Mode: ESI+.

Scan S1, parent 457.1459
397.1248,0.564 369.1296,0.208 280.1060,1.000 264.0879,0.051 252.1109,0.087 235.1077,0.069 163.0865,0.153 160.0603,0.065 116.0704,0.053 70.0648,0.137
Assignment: Mass differences fit C2H4O2 to 397.1248. By mass alone: 160.0603 C6H10NO4+, 116.0704 C5H10NO2+, 70.0648 C4H8N+. RT 2.0 min.

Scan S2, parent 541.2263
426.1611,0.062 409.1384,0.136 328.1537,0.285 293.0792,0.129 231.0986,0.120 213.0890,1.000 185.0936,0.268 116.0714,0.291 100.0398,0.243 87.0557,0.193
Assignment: By mass alone: 100.0398 C4H6NO2+, 87.0557 C3H7N2O+. RT 2.1 min.

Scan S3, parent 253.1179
253.1177,0.335 [C12H17N2O4+ precursor] 193.0910,0.244 167.1182,0.553 [C9H15N2O+ (C3H2O3 lost)] 149.1076,0.195 [C9H13N2+ (C3H4O4 lost)] 148.1123,0.316 [C10H14N+ (C2H3NO4 lost)] 110.0715,0.140 94.0648,0.144 [C6H8N+ (C6H9NO4 lost)] 87.0439,1.000 [C4H7O2+ (C8H10N2O2 lost)] 84.0806,0.282 [C5H10N+ (C7H7NO4 lost)] 70.0649,0.136 [C4H8N+ (C8H9NO4 lost)]
Assignment: Ion formula probably C12H17N2O4+. RT 2.1 min.

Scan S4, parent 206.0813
206.0814,1.000 [C11H12NO3+ precursor] 182.0451,0.365 178.0862,0.153 [C10H12NO2+ (CO lost)] 160.0756,0.231 [C10H10NO+ (CH2O2 lost)] 154.0498,0.172 [C7H8NO3+ (C4H4 lost)] 136.0392,0.174 [C7H6NO2+ (C4H6O lost)] 132.0808,0.236 [C9H10N+ (C2H2O3 lost)] 117.0571,0.182 [C8H7N+•] 108.0443,0.271 [C6H6NO+ (C5H6O2 lost)] 80.0492,0.240 [C5H6N+ (C6H6O3 lost)]
Assignment: The ion is C11H12NO3+. RT 2.1 min.

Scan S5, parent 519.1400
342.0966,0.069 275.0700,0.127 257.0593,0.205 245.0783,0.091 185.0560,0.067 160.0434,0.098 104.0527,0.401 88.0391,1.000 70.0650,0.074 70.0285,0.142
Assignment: By mass alone: 88.0391 C3H6NO2+, 70.0650 C4H8N+, 70.0285 C3H4NO+. RT 2.1 min.

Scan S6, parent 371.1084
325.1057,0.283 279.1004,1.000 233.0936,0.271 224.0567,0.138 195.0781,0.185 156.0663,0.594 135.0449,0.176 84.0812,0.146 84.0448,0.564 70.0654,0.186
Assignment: By mass alone: 84.0812 C5H10N+, 84.0448 C4H6NO+, 70.0654 C4H8N+. RT 2.2 min.

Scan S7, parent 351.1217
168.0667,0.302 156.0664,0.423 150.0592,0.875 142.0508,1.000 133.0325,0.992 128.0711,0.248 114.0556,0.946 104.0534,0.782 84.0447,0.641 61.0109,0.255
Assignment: By mass alone: 128.0711 C6H10NO2+, 84.0447 C4H6NO+. RT 2.2 min.

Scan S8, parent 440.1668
404.1457,0.233 [C19H22N3O7+ (2 H2O lost)] 287.1270,0.204 [C17H19O4+ (C2H7N3O5 lost)] 261.1234,0.645 [C14H17N2O3+ (C5H9NO6 lost)] 231.0614,0.448 [C8H11N2O6+] 221.0772,0.188 [C7H13N2O6+] 174.0916,0.894 [C11H12NO+] 156.0805,0.298 [C11H10N+] 146.0965,1.000 [C10H12N+] 120.0807,0.514 [C8H10N+] 91.0541,0.820 [C7H7+]
Assignment: Likely formula C19H25N3O9 ([M+H]+, ion C19H26N3O9+). RT 2.2 min.

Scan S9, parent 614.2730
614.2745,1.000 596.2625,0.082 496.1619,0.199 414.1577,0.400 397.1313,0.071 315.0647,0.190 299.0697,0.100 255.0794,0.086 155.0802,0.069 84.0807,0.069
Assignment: Mass differences fit H2O to 596.2625. By mass alone: 84.0807 C5H10N+. RT 2.3 min.

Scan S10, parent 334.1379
334.1378,0.340 [C14H21N3NaO5+ precursor] 237.0849,0.983 [C9H14N2NaO4+ (C5H7NO lost)] 140.0319,0.303 [C4H7NNaO3+ (C10H14N2O2 lost)] 114.0912,1.000 [C6H12NO+] 96.0804,0.090 [C6H10N+] 86.0963,0.057 [C5H12N+] 84.0807,0.054 [C5H10N+] 84.0445,0.057 [C4H6NO+] 72.0805,0.171 [C4H10N+] 70.0648,0.172 [C4H8N+]
Assignment: Likely formula C14H21N3O5 ([M+Na]+, ion C14H21N3NaO5+). Class: Polypeptides. A better scan would help confirm this. RT 2.3 min.
Ranked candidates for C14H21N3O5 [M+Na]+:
14% CC(=O)NCC(=O)N1CCCC1C(=O)N1CCCC1C(=O)O (in silico)
4% CC(NC=O)C(=O)N1CCCC1C(=O)N1CCCC1C(=O)O (in silico)
82% none of these

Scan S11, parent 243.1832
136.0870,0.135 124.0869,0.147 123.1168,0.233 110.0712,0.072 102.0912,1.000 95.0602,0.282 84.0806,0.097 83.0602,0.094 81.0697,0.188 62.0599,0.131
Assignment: By mass alone: 124.0869 C6H10N3+, 123.1168 C9H15+, 110.0712 C5H8N3+, 102.0912 C5H12NO+, 95.0602 C5H7N2+, 84.0806 C5H10N+, 83.0602 C4H7N2+, 81.0697 C6H9+, 62.0599 C2H8NO+. RT 2.3 min.

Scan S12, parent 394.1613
261.1219,0.217 174.0761,0.076 [C7H12NO4+] 161.0639,0.134 160.0605,0.191 [C6H10NO4+] 146.0965,1.000 [C10H12N+] 129.0701,0.081 [C10H9+] 120.0807,0.533 [C8H10N+] 102.0548,0.113 [C4H8NO2+] 100.0392,0.115 [C4H6NO2+] 70.0649,0.231 [C4H8N+]
Assignment: Ion formula probably C18H24N3O7+. RT 2.4 min.

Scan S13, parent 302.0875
130.0499,0.084 [C5H8NO3+ (C7H8O5 lost)] 126.0912,0.081 [C7H12NO+ (C5H4O7 lost)] 123.1168,0.275 [C9H15+ (C3HNO8 lost)] 109.0283,0.067 [C6H5O2+ (C6H11NO6 lost)] 102.0912,1.000 [C5H12NO+ (C7H4O7 lost)] 86.0962,0.058 [C5H12N+] 84.0806,0.139 [C5H10N+] 84.0442,0.164 [C4H6NO+] 81.0697,0.108 [C6H9+] 62.0599,0.070 [C2H8NO+]
Assignment: Likely formula C12H15NO8 ([M+H]+, ion C12H16NO8+). Class: Carboxylic acids and derivatives. RT 2.4 min.

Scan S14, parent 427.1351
297.1106,0.285 280.0843,1.000 [C16H12N2O3+•] 236.0575,0.319 234.0780,0.291 [C15H10N2O+•] 224.0939,0.448 [C14H12N2O+•] 213.1251,0.201 206.0828,0.267 [C14H10N2+•] 190.0510,0.201 84.0447,0.221 [C4H6NO+] 70.0654,0.571 [C4H8N+]
Assignment: Likely formula C18H22N2O10 ([M+H]+, ion C18H23N2O10+). Class: Carboxylic acids and derivatives. RT 2.4 min.

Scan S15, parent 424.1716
261.1237,0.280 [C14H17N2O3+ (C5H9NO5 lost)] 249.1240,0.083 [C13H17N2O3+ (C6H9NO5 lost)] 190.0863,0.106 [C11H12NO2+] 146.0965,1.000 [C10H12N+] 132.0655,0.046 [C5H10NO3+] 129.0696,0.058 [C10H9+] 120.0807,0.304 [C8H10N+] 116.0341,0.066 [C4H6NO3+] 102.0547,0.069 [C4H8NO2+] 70.0649,0.138 [C4H8N+]
Assignment: Ion formula probably C19H26N3O8+. A better scan would help confirm this. RT 2.5 min.
Ranked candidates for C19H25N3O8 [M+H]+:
41% Glu-Phe-Glu, NC(CCC(=O)O)C(=O)NC(Cc1ccccc1)C(=O)NC(CCC(=O)O)C(=O)O
59% none of these

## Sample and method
Source: Amycolatopsis japonicum
Acquired on: Orbitrap ID-X
Preparation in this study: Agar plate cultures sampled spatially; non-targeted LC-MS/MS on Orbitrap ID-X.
Sample: setting: agar plate
Study: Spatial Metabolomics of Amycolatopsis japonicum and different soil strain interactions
